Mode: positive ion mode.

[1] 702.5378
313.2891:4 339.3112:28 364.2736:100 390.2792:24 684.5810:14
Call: Tentative composition C39H77NO7P+. Class: Glycerophospholipids. This scan alone may not settle the call. Estimated probability 0.81. Eluted at 3458 s.
Peaks:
313.2891 C23H37+

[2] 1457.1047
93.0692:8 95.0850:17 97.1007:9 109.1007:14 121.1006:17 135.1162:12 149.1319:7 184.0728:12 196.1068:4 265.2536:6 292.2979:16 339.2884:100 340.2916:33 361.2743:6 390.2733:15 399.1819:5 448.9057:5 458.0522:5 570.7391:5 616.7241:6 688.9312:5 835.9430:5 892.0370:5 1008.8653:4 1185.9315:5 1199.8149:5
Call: Fragments with one fitting formula: 149.1319 C11H17+, 135.1162 C10H15+, 121.1006 C9H13+, 109.1007 C8H13+, 97.1007 C7H13+, 95.0850 C7H11+, 93.0692 C7H9+. Eluted at 3492 s.

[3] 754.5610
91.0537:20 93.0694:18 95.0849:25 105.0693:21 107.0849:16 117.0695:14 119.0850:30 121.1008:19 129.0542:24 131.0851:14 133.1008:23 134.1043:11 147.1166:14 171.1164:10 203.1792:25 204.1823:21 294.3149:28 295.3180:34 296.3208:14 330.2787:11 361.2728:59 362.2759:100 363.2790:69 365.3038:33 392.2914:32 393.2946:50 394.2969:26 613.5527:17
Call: Fragments with one fitting formula: 171.1164 C13H15+, 147.1166 C11H15+, 133.1008 C10H13+, 131.0851 C10H11+, 129.0542 C6H9O3+, 121.1008 C9H13+, 119.0850 C9H11+, 117.0695 C9H9+, 107.0849 C8H11+, 105.0693 C8H9+, 95.0849 C7H11+, 93.0694 C7H9+, 91.0537 C7H7+. Eluted at 3516 s.

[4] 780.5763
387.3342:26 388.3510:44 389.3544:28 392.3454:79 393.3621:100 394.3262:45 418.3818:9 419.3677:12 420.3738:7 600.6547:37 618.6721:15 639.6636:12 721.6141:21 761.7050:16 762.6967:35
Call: Ion formula C45H81NO7P+; adduct and structure open. What was isolated is the M+2 isotope of that ion. Eluted at 3509 s.

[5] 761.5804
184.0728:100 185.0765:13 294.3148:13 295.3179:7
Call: Likely the lipid PC 34:1 (C42H82NO8P, [M+H]+). What was isolated is the M+1 isotope of that ion. Estimated probability 0.78. Eluted at 3512 s.

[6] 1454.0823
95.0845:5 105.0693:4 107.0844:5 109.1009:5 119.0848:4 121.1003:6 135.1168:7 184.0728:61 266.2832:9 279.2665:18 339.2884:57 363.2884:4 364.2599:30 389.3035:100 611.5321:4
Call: Fragments with one fitting formula: 135.1168 C10H15+, 121.1003 C9H13+. Eluted at 3464 s.

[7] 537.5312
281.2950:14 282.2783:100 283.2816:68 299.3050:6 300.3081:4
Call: Tentatively N-[2-(hexadecanoylamino)ethyl]hexadecanamide, CCCCCCCCCCCCCCCC(=O)NCCNC(=O)CCCCCCCCCCCCCCC or a related isomer (C34H68N2O2, [M+H]+). Class: Fatty Acyls. Estimated probability 0.67. Eluted at 3452 s.
Peaks:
281.2950 C18H37N2+
282.2783 C18H36NO+
299.3050 C18H39N2O+
Possible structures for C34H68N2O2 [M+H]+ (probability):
N-[2-(hexadecanoylamino)ethyl]hexadecanamide, CCCCCCCCCCCCCCCC(=O)NCCNC(=O)CCCCCCCCCCCCCCC, p=0.67
something else, p=0.33

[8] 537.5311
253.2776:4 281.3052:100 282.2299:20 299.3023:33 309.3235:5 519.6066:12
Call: Tentative composition C34H69N2O2+. This scan alone may not settle the call. Eluted at 3454 s.

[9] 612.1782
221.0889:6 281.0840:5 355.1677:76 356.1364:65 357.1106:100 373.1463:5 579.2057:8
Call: Reads as siloxane background ion. This scan alone may not settle the call. Estimated probability 0.93. Eluted at 3519 s.

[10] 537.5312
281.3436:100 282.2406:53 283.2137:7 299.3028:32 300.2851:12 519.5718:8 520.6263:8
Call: Ion formula C34H69N2O2+; adduct and structure open. This scan alone may not settle the call. Some main peaks are unassigned, so the spectrum may be mixed. Eluted at 3452 s.

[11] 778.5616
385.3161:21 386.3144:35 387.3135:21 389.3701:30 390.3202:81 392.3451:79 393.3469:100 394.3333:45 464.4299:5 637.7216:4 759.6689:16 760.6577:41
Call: Tentative composition C45H79NO7P+. What was isolated is the M+2 isotope of that ion. Eluted at 3463 s.

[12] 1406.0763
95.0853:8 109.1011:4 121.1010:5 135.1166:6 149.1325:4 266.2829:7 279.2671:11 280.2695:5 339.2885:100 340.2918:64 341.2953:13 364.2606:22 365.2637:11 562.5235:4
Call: Fragments with one fitting formula: 135.1166 C10H15+, 121.1010 C9H13+, 95.0853 C7H11+. Eluted at 3469 s.

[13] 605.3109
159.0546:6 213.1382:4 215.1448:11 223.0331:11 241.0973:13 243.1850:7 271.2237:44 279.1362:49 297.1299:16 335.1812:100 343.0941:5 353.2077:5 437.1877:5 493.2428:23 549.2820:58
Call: Ion formula C33H51O6P2+; adduct and structure open. This scan alone may not settle the call. Some main peaks are unassigned, so the spectrum may be mixed. Eluted at 3481 s.

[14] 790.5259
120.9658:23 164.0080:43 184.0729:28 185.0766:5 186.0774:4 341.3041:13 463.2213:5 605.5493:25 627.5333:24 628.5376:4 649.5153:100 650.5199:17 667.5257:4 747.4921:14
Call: Tentatively the lipid PE 38:4 (C43H78NO8P, [M+Na]+). Estimated probability 0.51. Eluted at 3422 s.
Peaks:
164.0080 C2H8NNaO4P+
341.3041 C21H41O3+
463.2213 C23H37NaO6P+
605.5493 C39H73O4+
627.5333 C41H71O4+
747.4921 C41H73NaO8P+ (loss of C2H5N)

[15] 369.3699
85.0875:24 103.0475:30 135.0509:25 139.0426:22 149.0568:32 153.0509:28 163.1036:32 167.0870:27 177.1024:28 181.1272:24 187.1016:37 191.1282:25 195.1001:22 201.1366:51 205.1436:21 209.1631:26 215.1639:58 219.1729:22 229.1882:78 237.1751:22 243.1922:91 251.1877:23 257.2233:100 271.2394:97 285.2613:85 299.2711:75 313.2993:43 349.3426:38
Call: Tentative composition C24H49O2+. Some main peaks are unassigned, so the spectrum may be mixed. Eluted at 3491 s.

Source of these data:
Organism: Homo sapiens
Acquired on: LTQ Orbitrap Velos
Sample metadata: time: 7 hours; treatment: mock infection; method: lipidomics, positive mode; material: Calu-3 2B4 cells
Title: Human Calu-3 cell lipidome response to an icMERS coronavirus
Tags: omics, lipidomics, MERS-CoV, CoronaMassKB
